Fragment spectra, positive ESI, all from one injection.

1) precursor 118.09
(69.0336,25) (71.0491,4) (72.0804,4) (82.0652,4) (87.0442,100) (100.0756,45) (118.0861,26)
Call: Formula: undetermined. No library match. Retention time: 692 s.

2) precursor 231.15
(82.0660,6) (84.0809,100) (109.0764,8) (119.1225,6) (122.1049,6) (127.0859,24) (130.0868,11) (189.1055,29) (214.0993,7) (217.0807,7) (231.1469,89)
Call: Small ions: 109.0764 C6H9N2+, 84.0809 C5H10N+. Commonly read as 84.0809 (lysine or pipecolate immonium), though other structures fit. Formula: undetermined. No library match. Retention time: 697 s.

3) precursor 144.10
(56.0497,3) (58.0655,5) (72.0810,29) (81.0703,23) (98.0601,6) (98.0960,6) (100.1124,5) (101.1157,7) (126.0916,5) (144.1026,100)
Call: Small ions: 98.0960 C6H12N+, 98.0601 C5H8NO+, 72.0810 C4H10N+. Formula: undetermined. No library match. Retention time: 694 s.

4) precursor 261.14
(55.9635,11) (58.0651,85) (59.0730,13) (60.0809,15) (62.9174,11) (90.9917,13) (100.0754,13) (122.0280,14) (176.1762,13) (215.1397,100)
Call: Small ions: 60.0809 C3H10N+, 58.0651 C3H8N+. Formula: undetermined. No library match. Retention time: 696 s.

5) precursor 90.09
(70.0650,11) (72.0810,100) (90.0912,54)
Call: Small ions: 72.0810 C4H10N+. Formula: undetermined. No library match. Retention time: 692 s.

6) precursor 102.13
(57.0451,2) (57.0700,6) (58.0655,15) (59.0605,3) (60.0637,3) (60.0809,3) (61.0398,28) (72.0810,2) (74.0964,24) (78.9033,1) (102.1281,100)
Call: Small ions: 58.0655 C3H8N+. Formula: undetermined. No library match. Retention time: 695 s.

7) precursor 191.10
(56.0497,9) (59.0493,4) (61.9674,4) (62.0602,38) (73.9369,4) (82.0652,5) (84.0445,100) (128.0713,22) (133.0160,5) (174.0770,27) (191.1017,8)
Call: Small ions: 62.0602 C2H8NO+. Formula: undetermined. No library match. Retention time: 694 s.

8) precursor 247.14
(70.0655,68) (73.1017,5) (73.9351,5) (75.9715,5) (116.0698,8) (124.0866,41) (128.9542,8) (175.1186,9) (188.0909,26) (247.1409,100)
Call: Small ions: 124.0866 C6H10N3+, 70.0655 C4H8N+. Commonly read as 70.0655 (proline immonium), though other structures fit. Formula: undetermined. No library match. Retention time: 691 s.

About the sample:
Organism or sample type: Homo sapiens
Instrument: Q Exactive
Sample: extract: chloroform/methanol/water (1:3:1); method: pHILIC, Q Exactive, positive mode MS/MS; smoking: NonSmoker; material: urine; clinical group: resistant hypertension patients
Title: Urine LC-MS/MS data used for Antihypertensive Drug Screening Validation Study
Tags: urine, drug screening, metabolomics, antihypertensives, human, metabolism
